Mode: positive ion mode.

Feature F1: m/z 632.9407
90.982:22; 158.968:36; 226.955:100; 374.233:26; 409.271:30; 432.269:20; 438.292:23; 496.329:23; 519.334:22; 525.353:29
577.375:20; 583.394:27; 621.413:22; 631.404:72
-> Reads as inorganic or metal-containing ion. This scan alone may not settle the call. Elutes at 713 s.

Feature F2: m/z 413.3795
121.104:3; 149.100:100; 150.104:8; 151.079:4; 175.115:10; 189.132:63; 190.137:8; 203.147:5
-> Tentative composition C29H49O+. This scan alone may not settle the call. Much of the strong signal is not assigned to this ion. Elutes at 480 s.

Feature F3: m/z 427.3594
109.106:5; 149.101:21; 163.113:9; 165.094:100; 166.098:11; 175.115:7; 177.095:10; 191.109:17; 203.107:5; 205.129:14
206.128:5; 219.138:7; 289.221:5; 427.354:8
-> Tentative composition C29H47O2+. This scan alone may not settle the call. Much of the strong signal is not assigned to this ion. Elutes at 497 s.

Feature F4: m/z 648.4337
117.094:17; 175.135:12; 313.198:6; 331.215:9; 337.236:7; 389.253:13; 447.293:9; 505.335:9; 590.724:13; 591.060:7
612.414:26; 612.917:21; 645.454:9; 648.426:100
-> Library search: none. Formula: undetermined. Mass differences fit 2 H2O to 612.414. Elutes at 514 s.

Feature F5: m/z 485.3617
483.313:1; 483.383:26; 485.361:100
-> The ion is C29H50NaO4+. Another ion of the same compound would help confirm this. Elutes at 495 s.

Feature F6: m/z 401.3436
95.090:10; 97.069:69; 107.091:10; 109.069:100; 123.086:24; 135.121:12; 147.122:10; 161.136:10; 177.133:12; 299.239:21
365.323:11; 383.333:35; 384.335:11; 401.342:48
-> C27H45O2+; most likely C27H44O2 as [M+H]+. No structure assigned. Much of the strong signal is not assigned to this ion. Elutes at 489 s.

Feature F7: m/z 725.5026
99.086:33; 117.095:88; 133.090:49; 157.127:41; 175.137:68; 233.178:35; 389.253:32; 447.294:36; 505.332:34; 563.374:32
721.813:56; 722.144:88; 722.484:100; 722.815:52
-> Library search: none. Formula: undetermined. Elutes at 590 s.

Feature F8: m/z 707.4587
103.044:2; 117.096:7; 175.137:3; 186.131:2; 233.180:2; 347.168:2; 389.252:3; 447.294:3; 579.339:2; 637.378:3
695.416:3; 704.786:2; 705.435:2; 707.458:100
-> Tentative composition C34H68NaO13+. This scan alone may not settle the call. Elutes at 490 s.

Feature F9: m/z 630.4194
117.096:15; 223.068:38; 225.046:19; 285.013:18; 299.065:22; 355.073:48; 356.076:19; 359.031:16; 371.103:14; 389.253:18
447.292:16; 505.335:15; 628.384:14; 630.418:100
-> Reads as siloxane background ion. Elutes at 544 s.

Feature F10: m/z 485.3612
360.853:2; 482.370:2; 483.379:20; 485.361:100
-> The ion is C29H50NaO4+. Another ion of the same compound would help confirm this. Elutes at 497 s.

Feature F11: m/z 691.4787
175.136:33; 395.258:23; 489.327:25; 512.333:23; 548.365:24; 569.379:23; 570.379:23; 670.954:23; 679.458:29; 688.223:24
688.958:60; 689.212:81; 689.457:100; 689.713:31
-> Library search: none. Formula: undetermined. Elutes at 709 s.

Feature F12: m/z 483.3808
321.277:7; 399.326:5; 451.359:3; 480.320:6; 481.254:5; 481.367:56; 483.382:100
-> Tentative composition C30H52NaO3+. This scan alone may not settle the call. Elutes at 486 s.

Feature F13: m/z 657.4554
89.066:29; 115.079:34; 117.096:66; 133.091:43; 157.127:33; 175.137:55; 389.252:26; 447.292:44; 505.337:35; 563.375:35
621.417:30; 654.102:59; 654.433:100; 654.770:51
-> Tentative composition C34H66NaO10+. The call may need more than this one scan. Much of the strong signal is not assigned to this ion. Elutes at 572 s.

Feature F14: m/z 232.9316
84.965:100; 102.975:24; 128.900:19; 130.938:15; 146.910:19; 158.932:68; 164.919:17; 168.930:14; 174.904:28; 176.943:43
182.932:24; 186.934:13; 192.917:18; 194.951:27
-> Reads as inorganic or metal-containing ion. Elutes at 748 s.

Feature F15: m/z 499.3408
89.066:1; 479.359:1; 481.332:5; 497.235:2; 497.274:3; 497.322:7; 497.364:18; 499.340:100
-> C29H48NaO5+; most likely C29H48O5 as [M+Na]+. No structure assigned. Elutes at 486 s.

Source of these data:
Sample origin: Mus musculus
Mass spectrometer: impact
Preparation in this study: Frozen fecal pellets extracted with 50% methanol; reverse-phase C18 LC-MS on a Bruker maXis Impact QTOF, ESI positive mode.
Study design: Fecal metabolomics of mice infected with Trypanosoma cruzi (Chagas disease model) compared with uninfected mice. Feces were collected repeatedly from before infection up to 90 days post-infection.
Treatment: Trypanosoma cruzi infection (CL+Luc)
Infection phase: post
Extract: 50% methanol
Time: day 90 post-infection
Latitude and longitude as deposited: 32.84 N, 117.26 W
Health: Chagas disease (infected)
Material: feces
Method: LC-MS C18 positive ESI, maXis Impact
Tags: Chagas, fecal, Trypanosoma cruzi
